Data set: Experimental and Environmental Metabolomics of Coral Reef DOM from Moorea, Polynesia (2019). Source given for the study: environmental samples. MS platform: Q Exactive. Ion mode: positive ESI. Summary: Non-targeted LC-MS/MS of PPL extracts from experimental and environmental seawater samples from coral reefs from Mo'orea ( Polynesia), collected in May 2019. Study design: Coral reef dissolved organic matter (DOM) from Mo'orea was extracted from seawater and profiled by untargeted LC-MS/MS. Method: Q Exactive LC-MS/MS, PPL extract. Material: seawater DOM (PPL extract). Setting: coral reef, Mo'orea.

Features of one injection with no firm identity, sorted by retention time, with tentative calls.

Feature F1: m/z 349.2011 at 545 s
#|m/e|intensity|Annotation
1|107.086|52|C8H11+
2|119.086|53|C9H11+
3|121.101|89|C9H13+
4|145.101|47|C11H13+
5|161.096|44|C11H13O+ (C9H16O4 lost)
6|163.112|59|C11H15O+ (C9H14O4 lost)
7|257.154|47|C17H21O2+ (C3H8O3 lost)
8|271.169|51|C18H23O2+ (C2H6O3 lost)
9|285.185|48|C19H25O2+ (CH2O2 + H2O lost)
10|299.164|56|C19H23O3+ (CH6O2 lost)
11|317.175|59|C19H25O4+ (CH4O lost)
12|331.191|86|C20H27O4+ (H2O lost)
13|332.194|99|
14|349.201|100|C20H29O5+ precursor
Identity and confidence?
C20H29O5+; most likely C20H28O5 as [M+H]+. No structure assigned. Estimated probability 0.77.
Candidates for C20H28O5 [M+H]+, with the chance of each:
Tricholomalide A, C=C1COC2C3C(=O)CC(C(C)C)C3(C)CC3OC(=O)CC3(C)C12O, p=0.06
COC12CC(=O)C(C)=C(C(O)C(=O)C3CCC4OCC4C3C1)C2(C)C, p=0.04
not listed, p=0.90

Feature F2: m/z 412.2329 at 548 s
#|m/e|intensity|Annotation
1|75.000|26|
2|109.101|25|C8H13+
3|167.026|34|
4|202.912|100|
5|227.084|21|
6|299.164|22|C19H23O3+ (C2H11NO4 lost)
7|299.201|25|C20H27O2+ (CH7NO5 lost)
8|317.175|28|C19H25O4+ (C2H9NO3 lost)
9|335.186|21|C19H27O5+ (C2H7NO2 lost)
10|345.169|32|C20H25O5+ (CH9NO2 lost)
11|345.207|26|
12|363.180|31|C20H27O6+ (CH7NO lost)
13|377.196|33|C21H29O6+ (H2O + NH3 lost)
14|395.206|21|C21H31O7+ (NH3 lost)
Best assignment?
C21H34NO7+; most likely C21H30O7 as [M+NH4]+. No structure assigned. Estimated probability 0.97.

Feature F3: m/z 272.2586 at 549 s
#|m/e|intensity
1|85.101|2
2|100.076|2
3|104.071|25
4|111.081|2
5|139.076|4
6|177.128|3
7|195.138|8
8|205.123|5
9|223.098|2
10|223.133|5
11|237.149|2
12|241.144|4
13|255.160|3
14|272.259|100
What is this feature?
C16H34NO2+; most likely C16H33NO2 as [M+H]+. No structure assigned.

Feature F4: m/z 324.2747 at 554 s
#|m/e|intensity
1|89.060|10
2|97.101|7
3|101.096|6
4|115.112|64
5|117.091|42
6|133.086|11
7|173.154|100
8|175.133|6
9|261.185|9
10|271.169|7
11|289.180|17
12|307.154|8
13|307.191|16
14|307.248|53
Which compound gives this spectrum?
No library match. No confident formula. Precursor loses NH3 to 307.248. Low-mass fragments fit 117.091 C6H13O2+, 115.112 C7H15O+, 101.096 C6H13O+, 97.101 C7H13+, 89.060 C4H9O2+.

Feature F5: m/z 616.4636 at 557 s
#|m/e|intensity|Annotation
1|81.070|4|C6H9+
2|93.070|4|
3|95.049|4|C6H7O+
4|97.065|5|C6H9O+
5|99.081|6|C6H11O+
6|101.096|5|C6H13O+
7|107.086|4|C8H11+
8|109.065|4|
9|115.076|21|C6H11O2+
10|117.091|100|C6H13O2+
11|119.086|4|C9H11+
12|175.133|44|C9H19O3+
13|233.175|19|C12H25O4+
14|291.217|5|C15H31O5+
What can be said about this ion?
Tentatively PPG (10), CC(O)COC(C)COC(C)COC(C)COC(C)COC(C)COC(C)COC(C)COC(C)COC(C)CO (C30H62O11, [M+NH4]+). Estimated probability 0.67.
Candidates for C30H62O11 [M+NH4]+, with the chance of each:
PPG (10), CC(O)COC(C)COC(C)COC(C)COC(C)COC(C)COC(C)COC(C)COC(C)COC(C)CO, p=0.67
CC(O)COC(C)COC(C)COC(C)COC(C)COCC(C)OCC(C)OCC(C)OCC(C)OCC(C)O, p=0.07
not listed, p=0.26

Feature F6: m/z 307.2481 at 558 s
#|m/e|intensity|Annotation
1|81.070|48|C6H9+
2|95.086|81|C7H11+
3|107.086|55|C8H11+
4|119.086|55|C9H11+ (C7H24O5 lost)
5|133.101|46|C10H13+ (C6H22O5 lost)
6|145.101|50|C11H13+ (C5H22O5 lost)
7|159.117|55|C12H15+ (C4H20O5 lost)
8|187.112|50|
9|215.107|45|
10|229.123|46|
11|247.134|46|
12|261.186|51|
13|289.181|100|
14|289.227|57|
Which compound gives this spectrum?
C16H35O5+; most likely C16H34O5 as [M+H]+. No structure assigned. This scan alone may not settle the call. Estimated probability 0.91.
Candidates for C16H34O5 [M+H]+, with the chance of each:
CCCCOCC(C)OCC(C)OCC(C)OCC(C)O, p=0.08
2-[2-[2-(2-butoxypropoxy)propoxy]propoxy]propan-1-ol, CCCCOC(C)COC(C)COC(C)COC(C)CO, p=0.03
not listed, p=0.89

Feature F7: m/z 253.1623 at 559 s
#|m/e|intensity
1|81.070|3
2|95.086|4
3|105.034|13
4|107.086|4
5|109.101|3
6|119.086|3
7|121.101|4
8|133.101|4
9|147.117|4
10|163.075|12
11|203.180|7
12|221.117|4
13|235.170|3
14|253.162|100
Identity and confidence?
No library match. No confident formula. Low-mass fragments fit 147.117 C11H15+, 133.101 C10H13+, 121.101 C9H13+, 119.086 C9H11+, 109.101 C8H13+, 107.086 C8H11+, 95.086 C7H11+, 81.070 C6H9+.

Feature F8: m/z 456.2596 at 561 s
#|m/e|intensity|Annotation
1|81.070|69|C6H9+
2|93.070|66|C7H9+
3|95.086|83|C7H11+
4|107.086|80|C8H11+
5|109.065|83|C7H9O+
6|109.101|65|C8H13+
7|119.086|76|C9H11+
8|123.081|72|C8H11O+
9|135.081|66|C9H11O+
10|329.175|65|C20H25O4+ (C3H13NO4 lost)
11|357.170|67|C21H25O5+ (C2H13NO3 lost)
12|389.197|90|C22H29O6+ (CH9NO2 lost)
13|407.211|100|
14|421.225|97|
Annotation?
C23H38NO8+; most likely C23H34O8 as [M+NH4]+. No structure assigned. Estimated probability 0.97.

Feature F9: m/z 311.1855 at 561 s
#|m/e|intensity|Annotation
1|105.070|2|
2|111.044|5|C6H7O2+
3|153.055|9|C8H9O3+ (C9H18O2 lost)
4|181.050|5|C9H9O4+ (C8H18O lost)
5|181.122|3|
6|191.107|6|C12H15O2+ (C5H12O3 lost)
7|209.117|100|C12H17O3+ (C5H10O2 lost)
8|237.112|76|C13H17O4+ (C4H10O lost)
9|255.123|14|C13H19O5+ (C4H8 lost)
10|293.175|7|C17H25O4+ (H2O lost)
11|311.186|5|C17H27O5+ precursor
What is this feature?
C17H27O5+; most likely C17H26O5 as [M+H]+. No structure assigned. Estimated probability 0.82.

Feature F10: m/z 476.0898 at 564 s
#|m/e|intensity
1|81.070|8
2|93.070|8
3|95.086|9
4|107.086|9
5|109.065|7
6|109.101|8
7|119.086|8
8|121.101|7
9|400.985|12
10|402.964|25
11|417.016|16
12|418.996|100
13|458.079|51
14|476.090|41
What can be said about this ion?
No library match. No confident formula. Precursor loses H2O to 458.079, C3H9N to 417.016. Low-mass fragments fit 121.101 C9H13+, 119.086 C9H11+, 109.101 C8H13+, 109.065 C7H9O+, 107.086 C8H11+, 95.086 C7H11+, 93.070 C7H9+, 81.070 C6H9+.

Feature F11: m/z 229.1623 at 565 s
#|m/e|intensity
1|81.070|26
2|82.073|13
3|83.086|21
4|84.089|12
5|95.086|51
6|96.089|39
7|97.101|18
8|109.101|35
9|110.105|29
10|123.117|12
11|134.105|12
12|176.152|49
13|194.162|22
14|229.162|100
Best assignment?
Tentative composition C13H25OS+.

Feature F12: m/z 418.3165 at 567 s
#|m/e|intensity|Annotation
1|81.070|11|C6H9+
2|93.070|9|C7H9+
3|95.049|8|C6H7O+
4|95.086|9|C7H11+
5|107.086|9|C8H11+
6|109.065|46|C7H9O+
7|119.086|9|C9H11+
8|123.081|19|C8H11O+
9|125.096|11|C8H13O+
10|145.101|9|C11H13+
11|149.096|22|C10H13O+
12|273.185|24|
13|291.196|100|
14|347.259|21|C22H35O3+ (H9NO3 lost)
Best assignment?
C22H44NO6+; most likely C22H40O6 as [M+NH4]+. No structure assigned. This scan alone may not settle the call. Estimated probability 0.74.

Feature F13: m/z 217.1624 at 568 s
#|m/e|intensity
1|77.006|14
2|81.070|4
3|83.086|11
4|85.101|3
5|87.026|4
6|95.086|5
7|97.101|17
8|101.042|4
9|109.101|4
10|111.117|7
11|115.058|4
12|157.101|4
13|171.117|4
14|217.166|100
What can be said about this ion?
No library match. Candidate ion formulas, none certain: C12H25OS+ 0.75. The first would be C12H24OS as [M+H]+. Assuming C12H25OS+: peaks explained: 115.058 C6H11S+, 111.117 C8H15+, 109.101 C8H13+, 101.042 C5H9S+, 97.101 C7H13+, 95.086 C7H11+, 87.026 C4H7S+, 85.101 C6H13+, 83.086 C6H11+, 81.070 C6H9+, 77.006 C2H5OS+.

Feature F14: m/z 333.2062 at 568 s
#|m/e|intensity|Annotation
1|98.984|100|
2|107.086|21|C8H11+
3|109.101|16|C8H13+
4|119.086|17|C9H11+
5|121.101|17|C9H13+
6|133.101|16|C10H13+
7|145.101|16|C11H13+ (C9H16O4 lost)
8|157.101|16|C12H13+ (C8H16O4 lost)
9|171.117|16|C13H15+ (C7H14O4 lost)
10|213.128|16|C15H17O+ (C5H12O3 lost)
11|273.185|16|C18H25O2+ (C2H4O2 lost)
12|287.201|18|C19H27O2+ (CH2O2 lost)
13|315.196|35|C20H27O3+ (H2O lost)
14|333.205|44|C20H29O4+ precursor
Best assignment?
Ion formula C20H29O4+; adduct and structure open. Estimated probability 1.00.

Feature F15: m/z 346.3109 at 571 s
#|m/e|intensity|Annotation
1|95.086|3|C7H11+
2|98.984|4|
3|107.086|4|C8H11+
4|114.128|17|C7H16N+
5|135.081|8|C9H11O+
6|219.138|4|
7|233.190|22|C16H25O+ (C7H15N lost)
8|234.186|4|C15H24NO+ (C8H16 lost)
9|283.170|3|
10|284.295|5|
11|297.172|5|
12|311.163|5|
13|329.173|8|
14|346.311|100|C23H40NO+ precursor
What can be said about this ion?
Ion formula C23H40NO+; adduct and structure open. This scan alone may not settle the call. Estimated probability 0.94.
